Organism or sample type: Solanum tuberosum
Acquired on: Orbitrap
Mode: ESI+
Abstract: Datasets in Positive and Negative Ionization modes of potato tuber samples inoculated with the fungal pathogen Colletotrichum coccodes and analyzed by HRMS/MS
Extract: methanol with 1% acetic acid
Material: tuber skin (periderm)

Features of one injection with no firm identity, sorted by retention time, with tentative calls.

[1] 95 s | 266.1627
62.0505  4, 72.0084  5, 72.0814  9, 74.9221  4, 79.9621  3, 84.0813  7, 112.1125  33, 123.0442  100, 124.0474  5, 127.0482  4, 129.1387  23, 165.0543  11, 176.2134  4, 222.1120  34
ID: Tentative formulas, best first: C12H20N5O2+ (80% of fragment height). Small ions: 129.1387 C7H17N2+, 112.1125 C7H14N+, 84.0813 C5H10N+, 72.0814 C4H10N+.

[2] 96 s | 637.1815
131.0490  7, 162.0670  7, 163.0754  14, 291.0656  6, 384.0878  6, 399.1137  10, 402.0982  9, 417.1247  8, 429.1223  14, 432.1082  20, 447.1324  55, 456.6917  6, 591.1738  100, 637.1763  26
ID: Tentative formulas, best first: C35H29N2O10+ (76% of fragment height).

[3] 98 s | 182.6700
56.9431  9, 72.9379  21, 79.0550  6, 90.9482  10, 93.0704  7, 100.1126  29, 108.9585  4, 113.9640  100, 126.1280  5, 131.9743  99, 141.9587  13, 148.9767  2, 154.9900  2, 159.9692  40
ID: Likely inorganic or metal-containing ion. Confidence 0.80.

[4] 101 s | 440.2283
62.0506  3, 131.0493  6 = C9H7O+, 133.0652  3, 151.0756  3, 161.0596  7 = C10H9O2+, 163.0756  13 = C10H11O2+, 167.0703  100 = C9H11O3+, 179.0702  3, 193.0860  14 = C11H13O3+, 342.1898  3, 355.1533  10 = C21H23O5+ (CH11NO3 lost), 387.1796  7 = C22H27O6+ (2 H2O + NH3 lost), 405.1916  17 = C22H29O7+ (H2O + NH3 lost)
ID: Tentatively 5,5'-Dimethoxysecoisolariciresinol, COc1cc(CC(CO)C(CO)Cc2cc(OC)c(O)c(OC)c2)cc(OC)c1O (C22H30O8, [M+NH4]+). Class: Dibenzylbutane lignans. Confidence 0.52.
Chance of each structure for C22H30O8 [M+NH4]+: 5,5'-Dimethoxysecoisolariciresinol, COc1cc(CC(CO)C(CO)Cc2cc(OC)c(O)c(OC)c2)cc(OC)c1O: 52% | none of these: 48%

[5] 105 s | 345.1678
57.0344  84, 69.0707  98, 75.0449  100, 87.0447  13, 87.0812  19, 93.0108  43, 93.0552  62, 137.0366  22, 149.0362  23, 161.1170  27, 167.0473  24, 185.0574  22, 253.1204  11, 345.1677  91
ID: Tentative formulas, best first: C13H30O8P+ (98% of fragment height). Small ions: 93.0552 C3H9O3+, 87.0812 C5H11O+, 87.0447 C4H7O2+, 75.0449 C3H7O2+, 69.0707 C5H9+, 57.0344 C3H5O+.

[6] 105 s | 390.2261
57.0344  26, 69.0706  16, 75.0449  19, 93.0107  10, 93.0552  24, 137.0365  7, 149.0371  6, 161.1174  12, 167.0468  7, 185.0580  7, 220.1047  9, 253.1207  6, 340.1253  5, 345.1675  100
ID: Losses from the precursor: C2H7N to 345.1675. Small ions: 93.0552 C3H9O3+, 75.0449 C3H7O2+, 69.0706 C5H9+, 57.0344 C3H5O+.

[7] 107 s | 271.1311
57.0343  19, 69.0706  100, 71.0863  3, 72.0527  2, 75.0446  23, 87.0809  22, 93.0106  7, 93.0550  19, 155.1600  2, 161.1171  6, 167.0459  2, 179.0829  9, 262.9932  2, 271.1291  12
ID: Tentative formulas, best first: C10H24O6P+ (85% of fragment height). Small ions: 93.0550 C3H9O3+, 87.0809 C5H11O+, 75.0446 C3H7O2+, 69.0706 C5H9+, 57.0343 C3H5O+.

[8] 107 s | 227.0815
84.9600  4, 90.9769  5, 91.9617  4, 124.1639  3, 163.0023  4, 167.0601  8 = C11H7N2+ (C2H4O2 lost), 185.0708  100 = C11H9N2O+ (C2H2O lost), 213.0657  47 = C12H9N2O2+ (CH2 lost), 227.0813  77 = C13H11N2O2+ (precursor)
ID: Tentatively methyl 9H-pyrido[3,4-b]indole-3-carboxylate, COC(=O)c1cc2c(cn1)[nH]c1ccccc12 (C13H10N2O2, [M+H]+). Confidence 0.63.
Chance of each structure for C13H10N2O2 [M+H]+: methyl 9H-pyrido[3,4-b]indole-3-carboxylate, COC(=O)c1cc2c(cn1)[nH]c1ccccc12: 63% | COC(=O)c1nccc2c1[nH]c1ccccc12: 12% | none of these: 25%

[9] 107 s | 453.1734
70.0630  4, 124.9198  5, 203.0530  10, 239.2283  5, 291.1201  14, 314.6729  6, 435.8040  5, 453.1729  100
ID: Tentative composition C20H30NaO10+.

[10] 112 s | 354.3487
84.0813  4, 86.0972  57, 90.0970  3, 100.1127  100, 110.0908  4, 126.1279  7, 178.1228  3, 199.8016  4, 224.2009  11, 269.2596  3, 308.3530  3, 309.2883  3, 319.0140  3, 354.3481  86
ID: Tentative formulas, best first: C21H44N3O+ (73% of fragment height). Small ions: 126.1279 C8H16N+, 100.1127 C6H14N+, 86.0972 C5H12N+. Commonly read as 86.0972 (leucine or isoleucine immonium), though other structures fit.

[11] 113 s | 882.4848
62.0167  2, 85.0290  4 = C4H5O2+, 98.0968  14 = C6H12N+, 133.1011  2 = C10H13+, 169.0439  2, 284.3435  2, 391.1579  2 = C27H21NO2+•, 412.3208  10 = C27H42NO2+, 882.4833  100 = C45H72NO16+ (precursor)
ID: Tentative composition C45H72NO16+. Confidence 0.59.
Chance of each structure for C45H71NO16 [M+H]+: CC1CCC2C(C)C3C(CC4C5C(=O)C=C6CC(OC7OC(CO)C(O)C(OC8OC(CO)C(O)C(O)C8O)C7OC7OC(C)C(O)C(O)C7O)CCC6(C)C5CCC43C)N2C1: 22% | CCOC(=O)C=CCC1CC(C)C(=O)C=CC(C)=CC(COC2OC(C)C(OC(C)=O)C(OC)C2OC)C(CC)OC(=O)C=C(O)C(C)C1OC1OC(C)C(O)C(N(C)C)C1O: 3% | none of these: 75%

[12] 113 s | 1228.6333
85.0290  60 = C4H5O2+, 109.1015  17 = C8H13+, 123.1171  7 = C9H15+, 125.0962  14 = C8H13O+, 127.1118  9 = C8H15O+, 129.0546  23 = C6H9O3+, 157.1010  6 = C12H13+, 169.1220  6 = C10H17O2+, 213.1639  28 = C16H21+, 379.2994  7 = C27H39O+, 397.3095  11 = C27H41O2+, 415.3201  38 = C27H43O3+, 723.4268  6, 869.4890  100 = C45H73O16+
ID: [M+NH4]+ of C57H94O27; a weak lead is CC(CCC1(O)OC2CC3C4CC=C5CC(OC6OC(CO)C(OC7OC(C)C(O)C(O)C7OC7OC(CO)C(O)C(O)C7O)C(OC7OC(C)C(O)C(O)C7O)C6O)CCC5(C)C4CCC3(C)C2C1C)COC1OC(CO)C(O)C(O)C1O or something close to it. Confidence 0.52.

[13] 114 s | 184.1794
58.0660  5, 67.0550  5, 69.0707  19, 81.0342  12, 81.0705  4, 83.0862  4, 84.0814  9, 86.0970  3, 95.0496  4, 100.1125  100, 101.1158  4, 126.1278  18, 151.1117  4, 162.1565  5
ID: Small ions: 126.1278 C8H16N+, 100.1125 C6H14N+.

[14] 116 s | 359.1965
130.0652  15 = C9H8N+, 144.0810  67 = C10H10N+, 146.0602  11 = C9H8NO+, 156.0814  8 = C11H10N+, 168.0815  18 = C12H10N+, 180.0805  56 = C13H10N+, 188.0710  14 = C11H10NO2+, 196.0758  13 = C13H10NO+, 282.1491  14 = C18H20NO2+ (C2H7NO2 lost), 286.1811  37 = C18H24NO2+ (C2H3NO2 lost), 306.1491  11 = C20H20NO2+ (2 H2O + NH3 lost), 324.1594  26 = C20H22NO3+ (H2O + NH3 lost), 342.1699  100 = C20H24NO4+ (NH3 lost), 359.1964  79 = C20H27N2O4+ (precursor)
ID: Ion C20H27N2O4+, likely [M+H]+ of C20H26N2O4; structure open. Confidence 0.84.
Chance of each structure for C20H26N2O4 [M+H]+: O=C(O)CCCCCCCC1NC(C(=O)O)Cc2c1[nH]c1ccccc21 (in silico): 17% | none of these: 83%

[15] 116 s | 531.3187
84.0815  3, 89.0393  3, 100.0766  2, 112.1124  5 = C7H14N+, 117.0339  6 = C8H5O+, 123.0442  19 = C7H7O2+, 145.0285  46 = C9H5O2+, 163.0391  17 = C9H7O3+, 165.0548  14 = C9H9O3+, 177.0546  100 = C10H9O3+, 222.1125  96 = C12H16NO3+, 293.1859  43 = C16H25N2O3+, 513.1414  3, 531.3181  56 = C28H43N4O6+ (precursor)
ID: Tentatively Kukoamine A, O=C(CCc1ccc(O)c(O)c1)NCCCNCCCCNCCCNC(=O)CCc1ccc(O)c(O)c1 (C28H42N4O6, [M+H]+). Class: Phenols. Confidence 0.60.
Chance of each structure for C28H42N4O6 [M+H]+: Kukoamine A, O=C(CCc1ccc(O)c(O)c1)NCCCNCCCCNCCCNC(=O)CCc1ccc(O)c(O)c1: 60% | Kukoamine B, NCCCN(CCCCNCCCNC(=O)CCc1ccc(O)c(O)c1)C(=O)CCc1ccc(O)c(O)c1: 30% | Kukoamine C, NCCCN(CCCCN(CCCN)C(=O)CCc1ccc(O)c(O)c1)C(=O)CCc1ccc(O)c(O)c1: 4% | none of these: 6%

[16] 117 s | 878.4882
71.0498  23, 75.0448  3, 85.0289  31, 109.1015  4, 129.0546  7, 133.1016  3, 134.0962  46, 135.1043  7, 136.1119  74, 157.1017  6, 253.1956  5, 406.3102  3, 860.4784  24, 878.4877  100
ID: Losses from the precursor: H2O to 860.4784. Small ions: 157.1017 C12H13+, 136.1119 C9H14N+, 134.0962 C9H12N+, 85.0289 C4H5O2+, 71.0498 C4H7O+.

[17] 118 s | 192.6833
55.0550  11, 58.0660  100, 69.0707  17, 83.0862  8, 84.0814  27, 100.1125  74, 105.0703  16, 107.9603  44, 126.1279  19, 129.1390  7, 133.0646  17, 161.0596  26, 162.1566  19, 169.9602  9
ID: Unassigned.

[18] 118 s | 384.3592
58.0659  9 = C3H8N+, 84.0814  17 = C5H10N+, 100.1125  100 = C6H14N+, 117.0227  4, 126.1281  6 = C8H16N+, 161.9343  4, 171.1860  4 = C10H23N2+, 187.0291  4, 278.2200  4, 278.2470  27, 323.3052  84 = C20H39N2O+ (C2H7NO lost), 384.3582  28 = C22H46N3O2+ (precursor)
ID: Tentative composition C22H46N3O2+. Confidence 0.53.

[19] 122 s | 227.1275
75.0716  6, 84.9599  9, 89.0602  31 = C4H9O2+, 90.9771  15, 91.0550  10 = C7H7+, 93.0703  19 = C7H9+, 95.0495  12 = C6H7O+, 103.0545  9 = C8H7+, 121.0647  100 = C8H9O+, 163.0018  16, 165.0907  9 = C10H13O2+ (C2H6O2 lost), 172.8632  7
ID: Likely 2-[2-(2-phenoxyethoxy)ethoxy]ethanol, OCCOCCOCCOc1ccccc1 (C12H18O4, [M+H]+). Class: Phenol ethers. Confidence 0.74.
Chance of each structure for C12H18O4 [M+H]+: 2-[2-(2-phenoxyethoxy)ethoxy]ethanol, OCCOCCOCCOc1ccccc1: 74% | none of these: 26%

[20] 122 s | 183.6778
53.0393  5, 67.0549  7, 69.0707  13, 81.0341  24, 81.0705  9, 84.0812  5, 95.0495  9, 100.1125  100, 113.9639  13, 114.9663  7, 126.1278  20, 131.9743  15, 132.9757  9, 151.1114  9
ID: No confident match or formula.

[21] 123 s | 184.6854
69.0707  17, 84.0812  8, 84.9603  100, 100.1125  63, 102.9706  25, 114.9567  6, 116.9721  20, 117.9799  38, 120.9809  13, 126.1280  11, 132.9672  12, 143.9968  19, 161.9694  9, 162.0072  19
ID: Not annotated.

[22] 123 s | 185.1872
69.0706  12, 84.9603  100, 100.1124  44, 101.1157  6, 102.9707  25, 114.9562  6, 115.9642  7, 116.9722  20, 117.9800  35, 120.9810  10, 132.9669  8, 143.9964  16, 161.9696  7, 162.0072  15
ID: No annotation.

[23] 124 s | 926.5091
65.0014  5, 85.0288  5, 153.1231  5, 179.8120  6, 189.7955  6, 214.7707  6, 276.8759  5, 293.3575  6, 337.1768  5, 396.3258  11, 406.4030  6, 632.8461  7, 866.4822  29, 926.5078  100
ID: Tentative composition C47H76NO17+. A better scan would help confirm this.

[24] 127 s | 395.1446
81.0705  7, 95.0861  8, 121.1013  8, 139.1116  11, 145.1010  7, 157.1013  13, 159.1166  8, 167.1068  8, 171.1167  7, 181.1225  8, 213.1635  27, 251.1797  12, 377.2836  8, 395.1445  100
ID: Small ions: 171.1167 C13H15+, 159.1166 C12H15+, 157.1013 C12H13+, 145.1010 C11H13+, 121.1013 C9H13+, 95.0861 C7H11+, 81.0705 C6H9+.

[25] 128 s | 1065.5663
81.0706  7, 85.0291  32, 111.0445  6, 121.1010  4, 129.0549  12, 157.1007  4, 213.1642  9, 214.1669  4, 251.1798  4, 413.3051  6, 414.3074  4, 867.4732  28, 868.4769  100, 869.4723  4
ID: Ion formula C51H86NO22+; adduct and structure open. Class: Steroids and steroid derivatives. What was isolated is the M+1 isotope of that ion. Confidence 0.97.

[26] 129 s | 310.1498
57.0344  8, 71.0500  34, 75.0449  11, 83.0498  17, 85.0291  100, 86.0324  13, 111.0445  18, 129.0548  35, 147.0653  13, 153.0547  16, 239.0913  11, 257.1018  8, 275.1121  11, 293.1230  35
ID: Tentative formulas, best first: C12H24NO8+ (92% of fragment height). Top candidate: [M+NH4]+ of C12H20O8. Under C12H24NO8+: main product ions: 293.1230 C12H21O8+, 275.1121 C12H19O7+, 257.1018 C12H17O6+, 239.0913 C12H15O5+, 153.0547 C8H9O3+, 147.0653 C6H11O4+, 129.0548 C6H9O3+, 111.0445 C6H7O2+, 85.0291 C4H5O2+, 83.0498 C5H7O+, 75.0449 C3H7O2+, 71.0500 C4H7O+, 57.0344 C3H5O+. Losses from the precursor: NH3 to 293.1230, H2O + NH3 to 275.1121.

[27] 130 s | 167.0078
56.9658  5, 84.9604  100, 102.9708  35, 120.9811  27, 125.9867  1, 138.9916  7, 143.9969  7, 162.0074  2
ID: Likely inorganic or metal-containing ion. Confidence 0.80.

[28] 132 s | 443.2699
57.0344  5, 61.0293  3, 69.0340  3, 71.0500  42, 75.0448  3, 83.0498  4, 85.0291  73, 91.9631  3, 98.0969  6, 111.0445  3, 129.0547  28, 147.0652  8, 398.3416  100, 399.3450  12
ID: Small ions: 98.0969 C6H12N+, 85.0291 C4H5O2+, 71.0500 C4H7O+, 57.0344 C3H5O+.

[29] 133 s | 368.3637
100.1126  100 = C6H14N+, 126.1277  4 = C8H16N+, 209.1755  3, 289.2462  4, 297.3224  4, 325.2585  4, 332.0586  4, 368.3635  63 = C22H46N3O+ (precursor)
ID: Tentative composition C22H46N3O+. A better scan would help confirm this. Confidence 0.73.
Chance of each structure for C22H45N3O [M+H]+: C=CCCCCCCCC(=O)N(CCCCN(C)C)CCCCN(C)C (in silico): 13% | none of these: 87%
